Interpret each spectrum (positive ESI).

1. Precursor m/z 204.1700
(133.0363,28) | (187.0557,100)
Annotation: The ion is C9H22N3O2+. A better scan would help confirm this. Much of the strong signal is not assigned to this ion. Eluted at 5.1 min.

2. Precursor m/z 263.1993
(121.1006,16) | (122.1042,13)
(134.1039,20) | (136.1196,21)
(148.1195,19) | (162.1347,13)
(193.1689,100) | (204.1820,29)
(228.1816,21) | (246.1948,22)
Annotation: The ion is C17H27O2+. A better scan would help confirm this. Much of the strong signal is not assigned to this ion. Eluted at 5.2 min.

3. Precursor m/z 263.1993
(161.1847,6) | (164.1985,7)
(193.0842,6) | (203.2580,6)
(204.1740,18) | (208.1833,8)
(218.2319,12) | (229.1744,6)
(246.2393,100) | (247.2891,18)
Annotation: The ion is C17H27O2+. A better scan would help confirm this. Much of the strong signal is not assigned to this ion. Eluted at 5.2 min.

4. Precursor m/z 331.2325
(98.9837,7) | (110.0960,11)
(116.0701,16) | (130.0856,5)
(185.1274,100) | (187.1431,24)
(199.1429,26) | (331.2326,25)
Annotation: Tentative formulas, best first: C15H31N4O4+ (score 0.21, explains 93%). Small ions: 116.0701 C5H10NO2+, 110.0960 C7H12N+. Eluted at 5.6 min.

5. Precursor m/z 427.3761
(101.0592,61) = C5H9O2+ | (111.0435,100) = C6H7O2+
(113.9030,4) | (129.0539,68) = C6H9O3+
(147.0643,9) = C6H11O4+ | (164.9190,6)
(187.1446,5) | (201.8916,4)
(233.8649,5) | (277.0202,7)
Annotation: C26H51O4+; most likely C26H50O4 as [M+H]+. No structure assigned. Eluted at 5.7 min.
Ranked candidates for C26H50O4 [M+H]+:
- 0.21 bis(8-methylnonyl) hexanedioate, CC(C)CCCCCCCOC(=O)CCCCC(=O)OCCCCCCCC(C)C
- 0.08 didecyl hexanedioate, CCCCCCCCCCOC(=O)CCCCC(=O)OCCCCCCCCCC
- 0.03 bis(5-methyl-2-propan-2-ylhexyl) hexanedioate, CC(C)CCC(COC(=O)CCCCC(=O)OCC(CCC(C)C)C(C)C)C(C)C
- 0.68 other

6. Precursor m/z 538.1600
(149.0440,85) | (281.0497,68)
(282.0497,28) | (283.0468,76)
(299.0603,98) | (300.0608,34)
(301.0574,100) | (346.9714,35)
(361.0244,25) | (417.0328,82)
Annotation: Small ions: 149.0440 C5H9O5+. Eluted at 6.0 min.

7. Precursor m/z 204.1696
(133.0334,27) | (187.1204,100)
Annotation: The ion is C9H22N3O2+. A better scan would help confirm this. Much of the strong signal is not assigned to this ion. Eluted at 6.1 min.

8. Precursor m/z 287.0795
(177.0665,100) = C7H14O3P+ | (287.0795,41) = C9H21O6P2+ precursor
Annotation: Tentative composition C9H21O6P2+. Eluted at 6.1 min.
Ranked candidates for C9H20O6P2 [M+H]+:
- 0.47 CCC1(COP(C)(=O)OC)COP(C)(=O)OC1
- 0.53 other

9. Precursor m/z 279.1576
(95.0852,23) = C7H11+ | (109.1008,13) = C8H13+
(123.1161,12) = C9H15+ | (135.1163,9) = C10H15+
(149.0225,100) = C8H5O3+ | (151.1111,8) = C10H15O+
(163.1105,16) = C11H15O+ | (219.0564,10)
(243.2099,9) | (261.2173,19)
Annotation: C16H23O4+; most likely C16H22O4 as [M+H]+. No structure assigned. Eluted at 6.3 min.
Ranked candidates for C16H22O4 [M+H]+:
- 0.12 Dibutyl phthalate, CCCCOC(=O)c1ccccc1C(=O)OCCCC
- 0.88 other

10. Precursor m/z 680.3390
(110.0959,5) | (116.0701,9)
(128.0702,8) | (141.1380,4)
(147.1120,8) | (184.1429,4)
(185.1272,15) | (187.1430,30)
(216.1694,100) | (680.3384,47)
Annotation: Small ions: 147.1120 C6H15N2O2+, 128.0702 C6H10NO2+, 116.0701 C5H10NO2+, 110.0959 C7H12N+. Eluted at 6.4 min.

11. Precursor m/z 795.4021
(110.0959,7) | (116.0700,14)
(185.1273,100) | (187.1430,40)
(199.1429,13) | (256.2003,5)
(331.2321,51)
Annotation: Small ions: 116.0700 C5H10NO2+, 110.0959 C7H12N+. Eluted at 6.5 min.

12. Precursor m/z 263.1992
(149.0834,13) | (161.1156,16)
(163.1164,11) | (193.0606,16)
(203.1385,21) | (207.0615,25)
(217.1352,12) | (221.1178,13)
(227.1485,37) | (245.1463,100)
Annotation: The ion is C17H27O2+. A better scan would help confirm this. Much of the strong signal is not assigned to this ion. Eluted at 6.5 min.

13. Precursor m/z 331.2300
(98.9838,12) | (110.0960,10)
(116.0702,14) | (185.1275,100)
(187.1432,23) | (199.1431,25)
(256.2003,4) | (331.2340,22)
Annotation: Small ions: 116.0702 C5H10NO2+, 110.0960 C7H12N+. Eluted at 6.6 min.

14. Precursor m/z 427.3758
(101.0593,66) = C5H9O2+ | (111.0434,100) = C6H7O2+
(126.8921,5) | (129.0538,40) = C6H9O3+
(167.0147,5) | (229.8455,5)
(264.3209,4) | (310.1093,4)
(329.9022,5) | (343.7072,4)
Annotation: C26H51O4+; most likely C26H50O4 as [M+H]+. No structure assigned. Eluted at 6.9 min.
Ranked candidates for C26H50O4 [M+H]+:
- 0.21 bis(8-methylnonyl) hexanedioate, CC(C)CCCCCCCOC(=O)CCCCC(=O)OCCCCCCCC(C)C
- 0.08 didecyl hexanedioate, CCCCCCCCCCOC(=O)CCCCC(=O)OCCCCCCCCCC
- 0.03 bis(5-methyl-2-propan-2-ylhexyl) hexanedioate, CC(C)CCC(COC(=O)CCCCC(=O)OCC(CCC(C)C)C(C)C)C(C)C
- 0.68 other

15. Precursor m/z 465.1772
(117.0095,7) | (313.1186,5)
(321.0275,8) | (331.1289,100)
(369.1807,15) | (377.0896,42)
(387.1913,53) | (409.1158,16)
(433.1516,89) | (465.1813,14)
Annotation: Neutral losses: CH4O to 433.1516, C4H8 to 409.1158. Eluted at 7.0 min.

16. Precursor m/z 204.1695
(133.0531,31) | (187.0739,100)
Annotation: The ion is C9H22N3O2+. A better scan would help confirm this. Much of the strong signal is not assigned to this ion. Eluted at 7.1 min.

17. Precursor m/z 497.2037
(97.0045,26) = CH6O3P+ | (149.0354,8) = C5H10O3P+
(167.0457,5) = C5H12O4P+ | (184.0725,6)
(189.0300,54) = C7H10O4P+ | (197.0560,31) = C6H14O5P+
(241.0610,17) = C11H14O4P+ | (245.0923,100) = C11H18O4P+
(301.1545,14) = C15H26O4P+ | (401.2064,22) = C20H34O6P+ loss of CH5O3P
Annotation: Tentative composition C21H39O9P2+. Eluted at 7.1 min.

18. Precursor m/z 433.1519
(98.9838,6) = H4O4P+ | (117.0095,13)
(147.0198,6) = C5H8O3P+ | (147.1161,7) = C11H15+
(223.0507,3) = C11H12O3P+ | (244.9963,13) = C5H11O7P2+
(321.0273,15) = C11H15O7P2+ | (332.1324,3)
(377.0897,30) = C15H23O7P2+ loss of C4H8 | (433.1516,100) = C19H31O7P2+ precursor
Annotation: Tentative composition C19H31O7P2+. Eluted at 7.2 min.
Ranked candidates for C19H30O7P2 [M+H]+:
- 0.16 CC(C)(C)c1ccc(OP2(=O)OCC3(COP(=O)(O)C3)CO2)c(C(C)(C)C)c1 (in silico)
- 0.84 other

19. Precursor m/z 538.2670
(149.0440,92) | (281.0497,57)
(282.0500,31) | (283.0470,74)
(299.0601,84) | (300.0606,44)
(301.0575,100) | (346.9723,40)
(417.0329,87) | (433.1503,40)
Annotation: Small ions: 149.0440 C5H9O5+. Eluted at 7.3 min.

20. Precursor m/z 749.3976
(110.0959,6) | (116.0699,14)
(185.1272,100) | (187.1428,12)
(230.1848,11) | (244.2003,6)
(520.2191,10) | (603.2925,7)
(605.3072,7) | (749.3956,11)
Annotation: Small ions: 116.0699 C5H10NO2+, 110.0959 C7H12N+. Eluted at 7.3 min.

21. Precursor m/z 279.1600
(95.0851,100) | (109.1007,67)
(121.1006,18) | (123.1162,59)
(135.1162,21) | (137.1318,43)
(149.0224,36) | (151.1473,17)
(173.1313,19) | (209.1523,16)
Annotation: Tentative formulas, best first: C13H27O4S+ (score 0.44, explains 92%). Small ions: 173.1313 C13H17+, 151.1473 C11H19+, 137.1318 C10H17+, 135.1162 C10H15+, 123.1162 C9H15+, 121.1006 C9H13+, 109.1007 C8H13+, 95.0851 C7H11+. Eluted at 7.4 min.

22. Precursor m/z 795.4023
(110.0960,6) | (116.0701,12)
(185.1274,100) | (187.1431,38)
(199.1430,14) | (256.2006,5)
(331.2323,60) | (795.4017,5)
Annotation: Small ions: 116.0701 C5H10NO2+, 110.0960 C7H12N+. Eluted at 7.5 min.

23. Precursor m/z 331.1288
(98.9838,6) = H4O4P+ | (101.0593,7) = C5H9O2+
(175.0147,73) = C6H8O4P+ | (185.1275,24)
(187.1432,6) | (199.1430,6)
(227.0455,6) = C10H12O4P+ | (231.0769,20) = C10H16O4P+
(275.0666,20) = C11H16O6P+ loss of C4H8 | (331.1291,100) = C15H24O6P+ precursor
Annotation: Tentative composition C15H24O6P+. Eluted at 7.7 min.
Ranked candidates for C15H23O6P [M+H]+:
- 0.15 CCCCOP(=O)(OCC1(CO)COC1)Oc1ccccc1 (in silico)
- 0.85 other

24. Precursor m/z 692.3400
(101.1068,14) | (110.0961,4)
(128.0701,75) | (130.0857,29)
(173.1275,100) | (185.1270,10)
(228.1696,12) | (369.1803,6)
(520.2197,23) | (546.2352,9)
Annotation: Small ions: 173.1275 C8H17N2O2+, 130.0857 C6H12NO2+, 128.0701 C6H10NO2+, 101.1068 C5H13N2+. Eluted at 8.0 min.

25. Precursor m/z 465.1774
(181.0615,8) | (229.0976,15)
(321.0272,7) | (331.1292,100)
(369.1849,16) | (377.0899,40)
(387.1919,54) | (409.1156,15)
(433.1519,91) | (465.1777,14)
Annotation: Neutral losses: CH4O to 433.1519, C4H8 to 409.1156. Eluted at 8.1 min.

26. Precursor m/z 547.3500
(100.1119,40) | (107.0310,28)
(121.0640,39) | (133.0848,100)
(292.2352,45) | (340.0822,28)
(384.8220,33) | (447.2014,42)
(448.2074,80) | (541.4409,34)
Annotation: Small ions: 121.0640 C8H9O+, 100.1119 C6H14N+. Eluted at 8.4 min.

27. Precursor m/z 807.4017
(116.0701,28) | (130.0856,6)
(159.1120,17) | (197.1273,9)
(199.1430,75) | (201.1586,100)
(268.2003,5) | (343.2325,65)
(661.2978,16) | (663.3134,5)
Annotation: Small ions: 159.1120 C7H15N2O2+, 130.0856 C6H12NO2+, 116.0701 C5H10NO2+. Eluted at 8.7 min.

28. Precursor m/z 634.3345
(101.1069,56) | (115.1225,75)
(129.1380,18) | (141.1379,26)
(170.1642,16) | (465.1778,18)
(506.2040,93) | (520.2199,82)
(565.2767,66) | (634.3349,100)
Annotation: Tentative formulas, best first: C38H44N5O4+ (score 0.21, explains 95%). Small ions: 170.1642 C9H20N3+, 141.1379 C8H17N2+, 129.1380 C7H17N2+, 115.1225 C6H15N2+, 101.1069 C5H13N2+. Eluted at 8.8 min.

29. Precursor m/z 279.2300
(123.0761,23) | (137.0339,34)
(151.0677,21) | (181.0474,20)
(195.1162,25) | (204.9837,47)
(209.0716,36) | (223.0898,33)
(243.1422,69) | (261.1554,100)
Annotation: Tentative composition C18H31O2+. Much of the strong signal is not assigned to this ion. Eluted at 9.0 min.

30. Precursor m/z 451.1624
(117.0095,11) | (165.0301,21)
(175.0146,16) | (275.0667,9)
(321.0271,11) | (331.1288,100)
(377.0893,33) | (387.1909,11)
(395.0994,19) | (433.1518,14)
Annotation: Tentative formulas, best first: C19H33O8P2+ (score 0.42, explains 100%). Neutral losses: H2O to 433.1518. Eluted at 9.2 min.

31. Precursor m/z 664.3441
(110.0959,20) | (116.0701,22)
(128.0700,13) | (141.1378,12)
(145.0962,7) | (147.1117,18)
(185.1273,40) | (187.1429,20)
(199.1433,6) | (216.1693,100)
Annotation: Small ions: 147.1117 C6H15N2O2+, 145.0962 C6H13N2O2+, 141.1378 C8H17N2+, 128.0700 C6H10NO2+, 116.0701 C5H10NO2+, 110.0959 C7H12N+. Eluted at 9.8 min.

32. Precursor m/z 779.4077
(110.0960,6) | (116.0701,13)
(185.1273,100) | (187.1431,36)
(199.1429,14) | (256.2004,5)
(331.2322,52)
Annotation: Small ions: 116.0701 C5H10NO2+, 110.0960 C7H12N+. Eluted at 9.8 min.

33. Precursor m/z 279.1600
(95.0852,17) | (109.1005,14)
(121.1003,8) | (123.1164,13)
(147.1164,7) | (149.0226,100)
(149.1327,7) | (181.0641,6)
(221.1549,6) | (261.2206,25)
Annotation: Tentative formulas, best first: C13H27O4S+ (score 0.26, explains 58%). Small ions: 147.1164 C11H15+, 123.1164 C9H15+, 121.1003 C9H13+, 109.1005 C8H13+, 95.0852 C7H11+. Eluted at 10.2 min.

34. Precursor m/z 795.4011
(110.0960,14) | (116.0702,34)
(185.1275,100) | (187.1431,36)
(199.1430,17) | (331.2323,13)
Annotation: Small ions: 116.0702 C5H10NO2+, 110.0960 C7H12N+. Eluted at 10.4 min.

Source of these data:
Organism or sample type: Mus musculus
MS platform: LTQ Orbitrap Velos
Sample: time: 2 days; material: lung; method: lipidomics LC-MS/MS positive mode, LTQ Orbitrap Velos
Dataset: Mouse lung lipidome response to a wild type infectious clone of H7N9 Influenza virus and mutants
Keywords: omics, lipidomics, H7N9
